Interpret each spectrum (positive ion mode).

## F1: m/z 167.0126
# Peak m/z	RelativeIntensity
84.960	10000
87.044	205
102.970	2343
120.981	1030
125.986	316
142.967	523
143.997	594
Reads as inorganic or metal-containing ion. RT 8.8 min.

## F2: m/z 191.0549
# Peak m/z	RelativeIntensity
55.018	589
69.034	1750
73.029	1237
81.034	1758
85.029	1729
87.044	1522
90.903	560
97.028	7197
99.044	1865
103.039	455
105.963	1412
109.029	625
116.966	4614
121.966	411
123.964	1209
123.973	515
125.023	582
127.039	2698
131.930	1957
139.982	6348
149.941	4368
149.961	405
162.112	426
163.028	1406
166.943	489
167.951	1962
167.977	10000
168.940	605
Composition C7H11O6+; not identified further. Much of the strong signal is not assigned to this ion. RT 8.8 min.

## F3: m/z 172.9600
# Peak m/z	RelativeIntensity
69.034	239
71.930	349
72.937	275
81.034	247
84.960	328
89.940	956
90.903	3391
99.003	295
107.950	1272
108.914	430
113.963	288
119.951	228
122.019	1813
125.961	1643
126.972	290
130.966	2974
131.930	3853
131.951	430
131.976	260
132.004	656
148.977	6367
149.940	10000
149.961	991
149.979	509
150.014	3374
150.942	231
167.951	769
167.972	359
Reads as inorganic or metal-containing ion. RT 8.7 min.

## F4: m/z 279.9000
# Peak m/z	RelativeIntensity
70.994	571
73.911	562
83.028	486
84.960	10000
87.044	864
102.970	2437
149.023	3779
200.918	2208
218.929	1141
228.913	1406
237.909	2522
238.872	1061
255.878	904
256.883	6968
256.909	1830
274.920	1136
Reads as inorganic or metal-containing ion. RT 8.9 min.

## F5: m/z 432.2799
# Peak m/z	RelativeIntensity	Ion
62.059	245
87.044	302
89.060	10000	C4H9O2+ from *CCOCCO
133.086	5425	C6H13O3+ from *CCOCCOCCO
177.112	1602	C8H17O4+ from *CCOCCOCCOCCO
202.016	259
314.661	312
322.067	266
415.253	1364	C18H39O10+
428.068	288
Likely Nonaethylene glycol, OCCOCCOCCOCCOCCOCCOCCOCCOCCO (C18H38O10, [M+NH4]+). Likely class: Organooxygen compounds. RT 9.0 min.
Possible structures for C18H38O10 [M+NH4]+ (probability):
  0.87 Nonaethylene glycol, OCCOCCOCCOCCOCCOCCOCCOCCOCCO
  0.13 none of these

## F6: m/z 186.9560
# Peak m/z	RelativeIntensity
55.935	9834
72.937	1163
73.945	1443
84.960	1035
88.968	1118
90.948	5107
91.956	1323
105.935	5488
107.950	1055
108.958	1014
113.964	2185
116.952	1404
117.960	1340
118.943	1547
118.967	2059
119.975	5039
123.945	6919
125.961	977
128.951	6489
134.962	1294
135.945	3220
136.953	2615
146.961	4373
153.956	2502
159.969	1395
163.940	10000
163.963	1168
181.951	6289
Reads as inorganic or metal-containing ion. RT 8.9 min.

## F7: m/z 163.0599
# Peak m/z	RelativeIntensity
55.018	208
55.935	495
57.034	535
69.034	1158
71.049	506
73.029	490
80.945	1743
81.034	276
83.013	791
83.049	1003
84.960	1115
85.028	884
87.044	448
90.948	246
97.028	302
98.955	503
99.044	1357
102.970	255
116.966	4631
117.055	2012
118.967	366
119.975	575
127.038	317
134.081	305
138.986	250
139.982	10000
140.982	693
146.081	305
Composition C6H11O5+; not identified further. Much of the strong signal is not assigned to this ion. RT 8.9 min.

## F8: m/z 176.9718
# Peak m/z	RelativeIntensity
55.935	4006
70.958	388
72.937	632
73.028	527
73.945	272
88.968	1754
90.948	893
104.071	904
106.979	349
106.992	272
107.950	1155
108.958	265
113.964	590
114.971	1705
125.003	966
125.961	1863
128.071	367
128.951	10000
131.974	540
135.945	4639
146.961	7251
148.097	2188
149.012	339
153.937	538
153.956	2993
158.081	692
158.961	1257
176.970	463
Reads as inorganic or metal-containing ion. RT 8.9 min.

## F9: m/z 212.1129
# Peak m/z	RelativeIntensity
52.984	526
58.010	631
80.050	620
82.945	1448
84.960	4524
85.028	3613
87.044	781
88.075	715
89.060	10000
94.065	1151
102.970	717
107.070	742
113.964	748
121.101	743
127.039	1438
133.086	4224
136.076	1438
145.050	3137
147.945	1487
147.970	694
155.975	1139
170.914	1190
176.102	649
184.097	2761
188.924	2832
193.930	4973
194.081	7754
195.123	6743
Tentatively Methyl beta-galactoside, COC1OC(CO)C(O)C(O)C1O or a related isomer (C7H14O6, [M+NH4]+). Much of the strong signal is not assigned to this ion. RT 8.7 min.

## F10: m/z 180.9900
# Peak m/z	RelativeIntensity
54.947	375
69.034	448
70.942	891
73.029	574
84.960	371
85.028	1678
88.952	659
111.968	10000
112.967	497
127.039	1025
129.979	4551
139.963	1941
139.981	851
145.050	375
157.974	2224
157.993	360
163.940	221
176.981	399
Reads as inorganic or metal-containing ion. RT 8.8 min.

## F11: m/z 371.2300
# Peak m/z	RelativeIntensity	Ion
73.029	1543	C3H5O2+
87.044	837	C4H7O2+
89.060	10000	C4H9O2+
133.086	5986	C6H13O3+
177.112	1398	C8H17O4+
327.201	903	C14H31O8+
Likely Octaethylene glycol, OCCOCCOCCOCCOCCOCCOCCOCCO or a close isomer (C16H34O9, [M+H]+). RT 8.7 min.
Possible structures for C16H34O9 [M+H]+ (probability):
  0.33 Octaethylene glycol, OCCOCCOCCOCCOCCOCCOCCOCCO
  0.67 none of these

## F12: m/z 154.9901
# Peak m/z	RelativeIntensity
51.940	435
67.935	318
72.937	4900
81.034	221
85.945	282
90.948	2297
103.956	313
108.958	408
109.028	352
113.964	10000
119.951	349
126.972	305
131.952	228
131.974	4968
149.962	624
Reads as inorganic or metal-containing ion. RT 8.8 min.

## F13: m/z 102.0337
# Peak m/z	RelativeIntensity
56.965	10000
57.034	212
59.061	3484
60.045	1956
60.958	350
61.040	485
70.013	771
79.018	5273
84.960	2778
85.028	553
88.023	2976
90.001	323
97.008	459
No confident match or formula. RT 9.0 min.

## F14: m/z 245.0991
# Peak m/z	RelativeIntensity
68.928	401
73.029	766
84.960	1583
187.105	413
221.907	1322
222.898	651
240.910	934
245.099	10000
Composition C9H18NaO6+; not identified further. This ion alone may not settle the call. RT 8.9 min.

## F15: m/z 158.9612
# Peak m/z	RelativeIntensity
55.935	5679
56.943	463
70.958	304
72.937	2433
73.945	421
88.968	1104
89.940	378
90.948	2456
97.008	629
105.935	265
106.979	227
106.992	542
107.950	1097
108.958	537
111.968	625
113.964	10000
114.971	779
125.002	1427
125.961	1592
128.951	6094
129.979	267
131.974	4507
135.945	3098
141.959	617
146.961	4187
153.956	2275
Reads as inorganic or metal-containing ion. RT 8.9 min.

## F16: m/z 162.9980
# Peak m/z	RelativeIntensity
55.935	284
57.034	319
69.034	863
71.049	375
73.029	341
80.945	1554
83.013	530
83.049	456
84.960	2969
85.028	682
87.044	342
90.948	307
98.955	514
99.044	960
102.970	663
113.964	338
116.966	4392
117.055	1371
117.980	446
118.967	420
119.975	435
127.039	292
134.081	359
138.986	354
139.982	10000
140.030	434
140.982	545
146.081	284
Reads as inorganic or metal-containing ion. A better scan would help confirm this. RT 8.7 min.

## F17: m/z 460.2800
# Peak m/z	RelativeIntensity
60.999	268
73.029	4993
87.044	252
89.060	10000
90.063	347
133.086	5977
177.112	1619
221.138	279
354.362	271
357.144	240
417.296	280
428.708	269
Candidate ion formulas, none certain: C25H38N3O5+, score 0.33; C23H43NO6P+, score 0.31. Fragments with one fitting formula: 89.060 C4H9O2+, 73.029 C3H5O2+. Often a marker: 89.060 (polyethylene glycol unit); isomers are possible. RT 8.7 min.

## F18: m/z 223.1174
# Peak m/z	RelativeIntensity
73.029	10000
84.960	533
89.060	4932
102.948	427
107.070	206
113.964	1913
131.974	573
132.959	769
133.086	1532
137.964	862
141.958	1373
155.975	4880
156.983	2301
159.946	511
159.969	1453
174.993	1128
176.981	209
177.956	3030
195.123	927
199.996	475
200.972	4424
Tentatively 2-[2-[2-(2-hydroxyethoxy)ethoxy]ethoxy]ethyl formate, O=COCCOCCOCCOCCO or a related isomer (C9H18O6, [M+H]+). Much of the strong signal is not assigned to this ion. RT 8.7 min.

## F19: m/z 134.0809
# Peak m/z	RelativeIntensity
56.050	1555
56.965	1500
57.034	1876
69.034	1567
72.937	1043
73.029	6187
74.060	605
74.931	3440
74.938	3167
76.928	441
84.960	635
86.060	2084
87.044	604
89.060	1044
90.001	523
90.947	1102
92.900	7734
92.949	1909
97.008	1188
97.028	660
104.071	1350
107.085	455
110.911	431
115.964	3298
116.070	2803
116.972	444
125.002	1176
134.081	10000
Composition C5H12NO3+; not identified further. RT 8.9 min.

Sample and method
Source given for the study: environmental samples
Instrument: Q Exactive
Preparation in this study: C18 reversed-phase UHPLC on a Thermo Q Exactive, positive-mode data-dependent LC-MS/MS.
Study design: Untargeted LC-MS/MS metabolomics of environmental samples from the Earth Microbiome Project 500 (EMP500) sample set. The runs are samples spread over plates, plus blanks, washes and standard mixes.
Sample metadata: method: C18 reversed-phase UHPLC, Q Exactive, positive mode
Study: EMP 500 Metabolomics
Repository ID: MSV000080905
